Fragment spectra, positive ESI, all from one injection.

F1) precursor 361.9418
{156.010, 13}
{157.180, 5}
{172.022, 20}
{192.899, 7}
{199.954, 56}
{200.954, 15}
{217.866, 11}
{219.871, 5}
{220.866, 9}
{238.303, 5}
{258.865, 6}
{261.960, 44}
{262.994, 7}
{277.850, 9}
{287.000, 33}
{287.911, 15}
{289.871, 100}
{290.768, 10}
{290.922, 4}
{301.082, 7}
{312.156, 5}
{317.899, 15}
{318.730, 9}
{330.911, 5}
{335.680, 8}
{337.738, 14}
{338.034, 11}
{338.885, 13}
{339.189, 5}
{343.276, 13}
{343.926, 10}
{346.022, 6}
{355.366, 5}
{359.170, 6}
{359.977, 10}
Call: Likely inorganic or metal-containing ion. Retention 1115 s.

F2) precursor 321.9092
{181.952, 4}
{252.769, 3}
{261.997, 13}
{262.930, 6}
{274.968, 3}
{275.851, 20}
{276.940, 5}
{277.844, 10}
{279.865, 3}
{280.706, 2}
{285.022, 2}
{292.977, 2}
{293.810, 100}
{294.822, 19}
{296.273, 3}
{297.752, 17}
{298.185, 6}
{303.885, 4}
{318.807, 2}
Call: Likely inorganic or metal-containing ion. Retention 1124 s.

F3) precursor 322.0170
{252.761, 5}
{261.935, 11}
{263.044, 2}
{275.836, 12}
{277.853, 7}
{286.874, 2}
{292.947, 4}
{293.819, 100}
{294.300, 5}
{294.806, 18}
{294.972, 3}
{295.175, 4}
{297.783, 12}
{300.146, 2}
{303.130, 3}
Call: Likely inorganic or metal-containing ion. Retention 1117 s.

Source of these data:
Organism: Fungi
Mass spectrometer: amaZon X
Preparation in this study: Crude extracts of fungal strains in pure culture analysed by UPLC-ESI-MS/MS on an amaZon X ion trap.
Method: UPLC-ESI-MS/MS, amaZon X
Material: crude extract of pure fungal culture
Setting: root endosphere isolate
Title: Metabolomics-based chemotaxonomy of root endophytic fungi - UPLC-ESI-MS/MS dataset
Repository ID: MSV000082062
